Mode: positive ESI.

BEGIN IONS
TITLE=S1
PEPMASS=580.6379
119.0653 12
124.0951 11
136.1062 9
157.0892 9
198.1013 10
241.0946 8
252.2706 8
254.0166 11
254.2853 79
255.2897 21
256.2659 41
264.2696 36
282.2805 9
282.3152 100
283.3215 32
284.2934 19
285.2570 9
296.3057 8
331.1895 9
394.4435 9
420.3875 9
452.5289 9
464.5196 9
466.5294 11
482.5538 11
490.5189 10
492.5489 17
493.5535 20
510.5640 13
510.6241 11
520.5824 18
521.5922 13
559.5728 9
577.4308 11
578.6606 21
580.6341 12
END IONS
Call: Best ion formula, uncertain: C39H82NO+. tR 648 s.

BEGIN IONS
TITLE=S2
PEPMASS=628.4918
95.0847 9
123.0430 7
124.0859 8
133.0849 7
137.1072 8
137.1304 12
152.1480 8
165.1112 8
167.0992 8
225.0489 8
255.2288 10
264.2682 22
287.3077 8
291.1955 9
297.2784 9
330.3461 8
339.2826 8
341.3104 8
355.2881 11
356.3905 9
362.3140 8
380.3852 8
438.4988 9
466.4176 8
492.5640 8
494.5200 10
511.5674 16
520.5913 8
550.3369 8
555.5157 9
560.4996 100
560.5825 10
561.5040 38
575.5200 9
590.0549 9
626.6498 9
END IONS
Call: Best ion formula, uncertain: C39H66NO5+. tR 650 s.
Annotated peaks: m/z 95.0847 C7H11+; m/z 123.0430 C7H7O2+; m/z 165.1112 C7H17O4+; m/z 264.2682 C18H34N+; m/z 291.1955 C18H27O3+; m/z 297.2784 C19H37O2+; m/z 355.2881 C24H37NO+•; m/z 356.3905 C23H50NO+

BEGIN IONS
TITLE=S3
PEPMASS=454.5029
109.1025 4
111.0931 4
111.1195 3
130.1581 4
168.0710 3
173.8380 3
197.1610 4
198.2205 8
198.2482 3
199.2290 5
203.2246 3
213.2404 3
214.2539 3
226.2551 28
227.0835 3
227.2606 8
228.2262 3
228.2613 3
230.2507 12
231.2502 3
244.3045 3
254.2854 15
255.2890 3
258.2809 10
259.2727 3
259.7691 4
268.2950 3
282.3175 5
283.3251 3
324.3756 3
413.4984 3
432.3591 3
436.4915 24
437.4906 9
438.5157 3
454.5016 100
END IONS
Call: Precursor loses H2O to 436.4915. Small ions: 130.1581 C8H20N+. Formula: undetermined. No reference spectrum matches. tR 759 s.

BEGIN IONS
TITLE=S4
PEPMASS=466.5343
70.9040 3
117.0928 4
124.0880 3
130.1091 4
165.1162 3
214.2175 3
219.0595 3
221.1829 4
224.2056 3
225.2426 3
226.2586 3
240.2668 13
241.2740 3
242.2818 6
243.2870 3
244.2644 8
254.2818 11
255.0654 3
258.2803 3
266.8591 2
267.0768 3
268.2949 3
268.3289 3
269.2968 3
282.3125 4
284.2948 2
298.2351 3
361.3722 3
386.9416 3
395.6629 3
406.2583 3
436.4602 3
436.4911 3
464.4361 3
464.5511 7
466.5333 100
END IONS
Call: Best ion formula, uncertain: C32H68N+. tR 764 s.

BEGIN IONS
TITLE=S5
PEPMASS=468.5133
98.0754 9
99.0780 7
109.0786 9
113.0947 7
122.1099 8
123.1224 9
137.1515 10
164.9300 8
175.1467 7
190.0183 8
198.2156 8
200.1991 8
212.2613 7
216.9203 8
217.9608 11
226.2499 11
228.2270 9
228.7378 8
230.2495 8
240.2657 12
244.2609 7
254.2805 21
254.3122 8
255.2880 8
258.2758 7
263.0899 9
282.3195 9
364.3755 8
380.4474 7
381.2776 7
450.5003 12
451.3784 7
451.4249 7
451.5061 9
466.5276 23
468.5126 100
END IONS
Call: Best ion formula, uncertain: C31H66NO+. A better scan would help confirm this. tR 596 s.

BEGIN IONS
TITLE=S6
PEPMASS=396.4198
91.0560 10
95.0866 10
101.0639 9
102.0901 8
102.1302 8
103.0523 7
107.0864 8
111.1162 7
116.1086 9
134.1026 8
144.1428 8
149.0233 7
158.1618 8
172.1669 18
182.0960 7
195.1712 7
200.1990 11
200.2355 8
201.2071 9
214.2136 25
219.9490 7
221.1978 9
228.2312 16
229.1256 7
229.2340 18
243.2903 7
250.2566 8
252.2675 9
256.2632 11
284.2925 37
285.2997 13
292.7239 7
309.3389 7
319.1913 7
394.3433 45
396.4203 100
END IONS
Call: Best ion formula, uncertain: C26H54NO+. A better scan would help confirm this. tR 605 s.

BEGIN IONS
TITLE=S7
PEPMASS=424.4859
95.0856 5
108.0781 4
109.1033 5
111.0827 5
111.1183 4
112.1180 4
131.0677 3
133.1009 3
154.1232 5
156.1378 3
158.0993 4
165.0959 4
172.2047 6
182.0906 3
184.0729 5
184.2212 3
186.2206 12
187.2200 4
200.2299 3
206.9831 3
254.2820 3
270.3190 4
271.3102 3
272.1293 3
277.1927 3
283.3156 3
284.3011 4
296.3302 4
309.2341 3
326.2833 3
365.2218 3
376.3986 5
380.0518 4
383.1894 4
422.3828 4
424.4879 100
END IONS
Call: Small ions: 172.2047 C11H26N+, 154.1232 C9H16NO+, 133.1009 C10H13+, 95.0856 C7H11+. Formula: undetermined. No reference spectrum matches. tR 605 s.

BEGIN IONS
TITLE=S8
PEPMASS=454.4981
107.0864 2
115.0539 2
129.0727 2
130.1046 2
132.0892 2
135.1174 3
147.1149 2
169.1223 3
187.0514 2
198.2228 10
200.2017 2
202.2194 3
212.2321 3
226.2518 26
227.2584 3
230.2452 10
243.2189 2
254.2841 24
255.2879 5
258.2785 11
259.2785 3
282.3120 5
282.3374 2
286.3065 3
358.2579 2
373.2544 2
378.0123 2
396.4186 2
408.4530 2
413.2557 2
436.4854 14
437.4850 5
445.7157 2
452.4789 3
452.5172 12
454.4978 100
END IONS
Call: Likely formula C30H63NO ([M+H]+, ion C30H64NO+). A better scan would help confirm this. tR 607 s.
Annotated peaks: m/z 200.2017 C12H26NO+; m/z 226.2518 C15H32N+; m/z 254.2841 C17H36N+; m/z 258.2785 C16H36NO+; m/z 396.4186 C26H54NO+ loss of C4H10; m/z 436.4854 C30H62N+ loss of H2O; m/z 454.4978 C30H64NO+ precursor
Candidates for C30H63NO [M+H]+, with the chance of each: N-tetradecylhexadecan-1-amine oxide, CCCCCCCCCCCCCCCC[NH+]([O-])CCCCCCCCCCCCCC (0.20); N-ethyl-N-tetradecyltetradecan-1-amine oxide, CCCCCCCCCCCCCC[N+]([O-])(CC)CCCCCCCCCCCCCC (0.09); something else (0.71)

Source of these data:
Organism listed for the study: Pseudomonas aeruginosa group
Mass spectrometer: maXis
Study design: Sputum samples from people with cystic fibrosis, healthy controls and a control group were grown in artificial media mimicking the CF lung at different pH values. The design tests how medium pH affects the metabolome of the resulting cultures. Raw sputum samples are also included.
Setting: pH 6.5
Material: sputum culture in artificial CF medium
Title: WinCF pH Experiments
Tags: cystic fibrosis
Repository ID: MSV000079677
